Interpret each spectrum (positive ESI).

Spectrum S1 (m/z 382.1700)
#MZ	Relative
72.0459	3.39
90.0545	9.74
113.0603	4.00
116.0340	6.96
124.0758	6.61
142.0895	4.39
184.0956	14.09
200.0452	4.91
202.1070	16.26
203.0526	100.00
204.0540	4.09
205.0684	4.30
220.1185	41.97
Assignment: Ion formula C15H28NO10+; adduct and structure open. Some main peaks are unassigned, so the spectrum may be mixed. RT = 0.7 min

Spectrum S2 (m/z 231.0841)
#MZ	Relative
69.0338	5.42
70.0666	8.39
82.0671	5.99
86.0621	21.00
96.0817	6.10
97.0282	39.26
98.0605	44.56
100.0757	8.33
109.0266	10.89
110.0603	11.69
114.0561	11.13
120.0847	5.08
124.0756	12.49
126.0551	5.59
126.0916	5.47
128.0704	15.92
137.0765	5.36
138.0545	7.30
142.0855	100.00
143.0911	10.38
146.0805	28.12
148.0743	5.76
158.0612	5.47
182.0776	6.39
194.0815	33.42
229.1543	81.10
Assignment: Best ion formula, uncertain: C8H16NaO6+. Another ion of the same compound would help confirm this. Some main peaks are unassigned, so the spectrum may be mixed. RT = 0.4 min

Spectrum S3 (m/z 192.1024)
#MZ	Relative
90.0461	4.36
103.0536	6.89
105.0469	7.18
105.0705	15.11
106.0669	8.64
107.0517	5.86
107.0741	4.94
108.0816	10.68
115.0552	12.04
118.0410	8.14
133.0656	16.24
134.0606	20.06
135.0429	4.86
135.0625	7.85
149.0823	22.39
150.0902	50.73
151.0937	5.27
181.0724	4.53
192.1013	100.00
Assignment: Ion formula C11H14NO2+; adduct and structure open. A better scan would help confirm this. RT = 2.8 min

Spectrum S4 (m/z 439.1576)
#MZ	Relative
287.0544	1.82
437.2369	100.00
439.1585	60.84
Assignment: Ion formula C19H28NaO10+; adduct and structure open. Another ion of the same compound would help confirm this. Some main peaks are unassigned, so the spectrum may be mixed. RT = 3.5 min

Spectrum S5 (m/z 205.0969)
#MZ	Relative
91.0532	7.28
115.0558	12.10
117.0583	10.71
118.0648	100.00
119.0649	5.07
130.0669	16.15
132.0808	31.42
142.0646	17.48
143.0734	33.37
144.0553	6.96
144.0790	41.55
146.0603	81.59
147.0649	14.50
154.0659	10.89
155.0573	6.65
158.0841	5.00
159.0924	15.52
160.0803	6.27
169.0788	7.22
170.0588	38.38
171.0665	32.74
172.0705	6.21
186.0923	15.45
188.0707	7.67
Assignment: [M+H]+ of C11H12N2O2, probably Tryptophan, NC(Cc1c[nH]c2ccccc12)C(=O)O. Confidence 0.71. RT = 1.0 min.
Candidates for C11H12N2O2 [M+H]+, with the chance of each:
  Tryptophan, NC(Cc1c[nH]c2ccccc12)C(=O)O (71%)
  other (29%)
Annotated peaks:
  188.0707: C11H10NO2+ loss of NH3
  159.0924: C10H11N2+ tryptophan immonium
  146.0603: C9H8NO+ loss of C2H5NO
  143.0734: C10H9N+•
  142.0646: C10H8N+ loss of CH5NO2
  132.0808: C9H10N+ (piece *Cc1c[nH]c2ccccc12)
  118.0648: C8H8N+ (piece *c1c[nH]c2ccccc12)
  117.0583: C8H7N+•
  91.0532: C7H7+

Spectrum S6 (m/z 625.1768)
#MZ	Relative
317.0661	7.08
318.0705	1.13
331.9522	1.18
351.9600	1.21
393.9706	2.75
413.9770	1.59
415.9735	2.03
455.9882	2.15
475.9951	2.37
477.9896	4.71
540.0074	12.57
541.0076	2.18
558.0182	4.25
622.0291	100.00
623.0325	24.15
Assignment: Ion formula C28H33O16+; adduct and structure open. Some main peaks are unassigned, so the spectrum may be mixed. RT = 4.0 min

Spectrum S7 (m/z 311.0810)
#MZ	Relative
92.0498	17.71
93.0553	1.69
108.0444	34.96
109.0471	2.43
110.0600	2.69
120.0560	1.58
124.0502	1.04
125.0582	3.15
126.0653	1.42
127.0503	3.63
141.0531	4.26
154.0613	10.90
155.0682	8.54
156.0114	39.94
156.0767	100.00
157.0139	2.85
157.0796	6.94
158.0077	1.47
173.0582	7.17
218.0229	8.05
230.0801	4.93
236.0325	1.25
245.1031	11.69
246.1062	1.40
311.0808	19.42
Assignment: [M+H]+ of C12H14N4O4S, probably Sulfadimethoxine, COc1cc(NS(=O)(=O)c2ccc(N)cc2)nc(OC)n1. Class: Benzene and substituted derivatives. Confidence 0.79. RT = 4.4 min.
Candidates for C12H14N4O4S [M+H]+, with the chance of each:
  Sulfadimethoxine, COc1cc(NS(=O)(=O)c2ccc(N)cc2)nc(OC)n1 (79%)
  sulphamoprine, COc1cc(OC)nc(NS(=O)(=O)c2ccc(N)cc2)n1 (9%)
  Sulfadoxine, COc1ncnc(NS(=O)(=O)c2ccc(N)cc2)c1OC (5%)
  other (7%)
Annotated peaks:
  311.0808: C12H15N4O4S+ precursor
  245.1031: C12H13N4O2+ loss of H2O2S
  218.0229: C6H8N3O4S+ (piece *S(=O)(=O)Nc1cc(OC)nc(OC)n1)
  156.0767: C6H10N3O2+ (piece *Nc1cc(OC)nc(OC)n1)
  156.0114: C6H6NO2S+ (piece *S(=O)(=O)c1ccc(N)cc1)
  154.0613: C6H8N3O2+ (piece *Nc1cc(OC)nc(OC)n1)
  108.0444: C6H6NO+
  92.0498: C6H6N+ (piece *c1ccc(N)cc1)

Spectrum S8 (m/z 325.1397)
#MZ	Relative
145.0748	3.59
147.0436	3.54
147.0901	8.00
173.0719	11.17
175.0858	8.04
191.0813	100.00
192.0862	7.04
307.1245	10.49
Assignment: [M+H]+ of C15H20N2O6, probably Quinoxalinedione + 2Methyl +, Cc1cc2[nH]c(=O)c(=O)n(CC(O)C(O)C(O)CO)c2cc1C. Confidence 0.79. RT = 3.3 min.
Candidates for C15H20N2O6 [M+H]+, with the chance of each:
  Quinoxalinedione + 2Methyl +, Cc1cc2[nH]c(=O)c(=O)n(CC(O)C(O)C(O)CO)c2cc1C (79%)
  Cc1cc2[nH]c(=O)c(=O)[nH]c2c(CC(O)C(O)C(O)CO)c1C (5%)
  other (16%)
Annotated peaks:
  191.0813: C10H11N2O2+ (piece *n1c(=O)c(=O)[nH]c2cc(C)c(C)cc21)
  175.0858: C10H11N2O+
  173.0719: C10H9N2O+

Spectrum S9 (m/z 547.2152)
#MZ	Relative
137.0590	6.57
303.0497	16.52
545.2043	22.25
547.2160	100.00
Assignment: Best ion formula, uncertain: C26H36NaO11+. A better scan would help confirm this. Confidence 0.74. RT = 3.9 min.
Annotated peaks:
  547.2160: C26H36NaO11+ precursor
  137.0590: C8H9O2+

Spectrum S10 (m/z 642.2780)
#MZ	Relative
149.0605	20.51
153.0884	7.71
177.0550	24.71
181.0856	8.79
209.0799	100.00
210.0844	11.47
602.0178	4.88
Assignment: C30H44NO14+; most likely C30H40O14 as [M+NH4]+. No structure assigned. Confidence 0.89. RT = 3.3 min.
Annotated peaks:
  209.0799: C11H13O4+
  181.0856: C10H13O3+
  177.0550: C10H9O3+
  149.0605: C9H9O2+

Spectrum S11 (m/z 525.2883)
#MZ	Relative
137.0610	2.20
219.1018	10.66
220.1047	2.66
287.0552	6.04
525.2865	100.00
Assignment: Ion formula C22H46NaO12+; adduct and structure open. Another ion of the same compound would help confirm this. RT = 3.7 min

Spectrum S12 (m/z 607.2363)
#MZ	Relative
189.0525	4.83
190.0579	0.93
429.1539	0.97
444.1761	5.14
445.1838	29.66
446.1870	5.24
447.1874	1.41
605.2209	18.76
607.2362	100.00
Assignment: [M+Na]+ of C28H40O13; a weak lead is COc1cc(CC(CO)C(CO)Cc2cc(OC)c(OC3OC(CO)C(O)C(O)C3O)c(OC)c2)cc(OC)c1O or something close to it. Class: Lignan glycosides. Confidence 0.51. RT = 3.7 min.
Candidates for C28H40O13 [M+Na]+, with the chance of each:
  COc1cc(CC(CO)C(CO)Cc2cc(OC)c(OC3OC(CO)C(O)C(O)C3O)c(OC)c2)cc(OC)c1O (41%)
  COc1cc(CC(CO)C(COC2OC(CO)C(O)C(O)C2O)Cc2cc(OC)c(O)c(OC)c2)cc(OC)c1O (18%)
  COCC(Cc1cc(OC)c(O)c(OC)c1)C(COC1OC(CO)C(O)C(O)C1O)Cc1cc(O)c(O)c(OC)c1 (3%)
  other (38%)
Annotated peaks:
  607.2362: C28H40NaO13+ precursor
  445.1838: C22H30NaO8+
  444.1761: C22H29NaO8+•
  189.0525: C9H10NaO3+

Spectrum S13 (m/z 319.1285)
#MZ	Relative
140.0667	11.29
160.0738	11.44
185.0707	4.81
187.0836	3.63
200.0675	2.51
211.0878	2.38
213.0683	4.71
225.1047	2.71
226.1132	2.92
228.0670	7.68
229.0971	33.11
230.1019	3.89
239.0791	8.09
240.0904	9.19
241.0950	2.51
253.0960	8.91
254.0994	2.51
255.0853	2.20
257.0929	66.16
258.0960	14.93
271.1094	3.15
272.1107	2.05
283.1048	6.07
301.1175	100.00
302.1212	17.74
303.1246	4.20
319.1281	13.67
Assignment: C16H19N2O5+; most likely C16H18N2O5 as [M+H]+. No structure assigned. Confidence 0.84. RT = 0.7 min.
Annotated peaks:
  319.1281: C16H19N2O5+ precursor
  301.1175: C16H17N2O4+ loss of H2O
  257.0929: C14H13N2O3+ loss of C2H6O2
  253.0960: C15H13N2O2+ loss of CH6O3
  229.0971: C13H13N2O2+ loss of C3H6O3
  228.0670: C13H10NO3+ loss of C3H9NO2
  185.0707: C11H9N2O+

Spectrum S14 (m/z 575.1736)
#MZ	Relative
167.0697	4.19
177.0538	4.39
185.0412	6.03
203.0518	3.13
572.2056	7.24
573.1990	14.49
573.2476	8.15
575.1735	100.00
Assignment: Best ion formula, uncertain: C26H32NaO13+. RT = 3.6 min

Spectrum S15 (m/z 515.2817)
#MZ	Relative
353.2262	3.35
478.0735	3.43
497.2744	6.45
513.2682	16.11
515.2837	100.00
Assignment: Best ion formula, uncertain: C24H44NaO10+. A better scan would help confirm this. RT = 4.7 min

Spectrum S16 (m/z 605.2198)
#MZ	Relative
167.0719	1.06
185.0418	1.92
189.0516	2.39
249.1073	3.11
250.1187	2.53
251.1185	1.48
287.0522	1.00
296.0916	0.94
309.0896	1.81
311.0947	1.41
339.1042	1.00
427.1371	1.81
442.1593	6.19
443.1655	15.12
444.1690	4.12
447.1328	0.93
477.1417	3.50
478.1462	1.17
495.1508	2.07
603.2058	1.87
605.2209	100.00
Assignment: [M+Na]+ of C28H38O13; a weak lead is Tortoside B (Manglieside E), COc1cc(C2OCC(Cc3cc(OC)c(OC4OC(CO)C(O)C(O)C4O)c(OC)c3)C2CO)cc(OC)c1O or something close to it. Confidence 0.50. RT = 3.8 min.
Candidates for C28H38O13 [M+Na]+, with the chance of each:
  Tortoside B (Manglieside E), COc1cc(C2OCC(Cc3cc(OC)c(OC4OC(CO)C(O)C(O)C4O)c(OC)c3)C2CO)cc(OC)c1O (18%)
  5,5'-Dimethoxylariciresinol 4-O-glucoside, COc1cc(CC2COC(c3cc(OC)c(OC4OC(CO)C(O)C(O)C4O)c(OC)c3)C2CO)cc(OC)c1O (15%)
  COc1cc(C2CC(CO)C(Cc3cc(OC)c(OC4OC(CO)C(O)C(O)C4O)c(OC)c3)O2)cc(OC)c1O (7%)
  other (60%)
Annotated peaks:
  605.2209: C28H38NaO13+ precursor
  477.1417: C23H25O11+
  443.1655: C22H28NaO8+
  442.1593: C22H27NaO8+•
  427.1371: C21H24NaO8+
  339.1042: C14H20NaO8+
  311.0947: C9H20NaO10+
  287.0522: C13H12NaO6+
  189.0516: C9H10NaO3+
  185.0418: C6H10NaO5+

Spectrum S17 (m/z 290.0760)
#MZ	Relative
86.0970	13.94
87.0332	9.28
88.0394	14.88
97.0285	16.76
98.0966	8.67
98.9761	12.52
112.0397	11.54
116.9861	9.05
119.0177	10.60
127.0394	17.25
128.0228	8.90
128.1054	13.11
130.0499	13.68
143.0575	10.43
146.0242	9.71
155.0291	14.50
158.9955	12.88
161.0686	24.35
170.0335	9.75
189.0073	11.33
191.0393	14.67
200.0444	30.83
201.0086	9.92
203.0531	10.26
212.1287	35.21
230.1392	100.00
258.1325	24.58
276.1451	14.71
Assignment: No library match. No confident formula. Small ions: 130.0499 C5H8NO3+, 127.0394 C6H7O3+, 112.0397 C5H6NO2+, 88.0394 C3H6NO2+, 86.0970 C5H12N+. RT = 0.4 min

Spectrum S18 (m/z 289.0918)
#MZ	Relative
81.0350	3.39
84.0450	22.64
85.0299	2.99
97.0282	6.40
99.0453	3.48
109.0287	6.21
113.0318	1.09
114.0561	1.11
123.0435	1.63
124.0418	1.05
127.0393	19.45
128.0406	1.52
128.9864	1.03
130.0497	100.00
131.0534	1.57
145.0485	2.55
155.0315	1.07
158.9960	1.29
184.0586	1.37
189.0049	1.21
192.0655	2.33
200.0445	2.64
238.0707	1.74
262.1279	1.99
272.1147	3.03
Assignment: Ion formula C12H17O8+; adduct and structure open. A better scan would help confirm this. Some main peaks are unassigned, so the spectrum may be mixed. RT = 0.3 min

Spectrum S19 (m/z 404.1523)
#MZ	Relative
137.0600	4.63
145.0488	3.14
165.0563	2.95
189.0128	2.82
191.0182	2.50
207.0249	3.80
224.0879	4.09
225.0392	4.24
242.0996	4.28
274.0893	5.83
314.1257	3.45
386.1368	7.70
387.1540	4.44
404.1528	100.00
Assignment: C15H27NNaO10+; most likely C15H27NO10 as [M+Na]+. No structure assigned. A better scan would help confirm this. Confidence 0.84. RT = 0.6 min.
Candidates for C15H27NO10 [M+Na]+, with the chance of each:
  CC(C)(COC1OC(CO)C(O)C(O)C1O)C(O)C(=O)NCCC(=O)O (15%)
  other (85%)
Annotated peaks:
  404.1528: C15H27NNaO10+ precursor
  314.1257: C14H20NO7+ loss of CH7NaO3
  274.0893: C9H17NNaO7+
  242.0996: C9H17NNaO5+
  224.0879: C9H15NNaO4+
  191.0182: C6H7O7+
  165.0563: C12H7N+•
  145.0488: C6H9O4+
  137.0600: C8H9O2+

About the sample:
Source given for the study: food metagenome
Mass spectrometer: maXis
Study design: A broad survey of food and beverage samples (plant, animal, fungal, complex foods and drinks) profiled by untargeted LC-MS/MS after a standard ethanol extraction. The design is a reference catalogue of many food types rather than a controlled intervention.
Material: Date
Food category: food_source_plant
Setting: solid material, frozen
Extract: ethanol-water (19:1)
Method: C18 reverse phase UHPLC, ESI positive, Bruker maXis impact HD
Study: GFOP - Food - Beverage - Data set 1
Keywords: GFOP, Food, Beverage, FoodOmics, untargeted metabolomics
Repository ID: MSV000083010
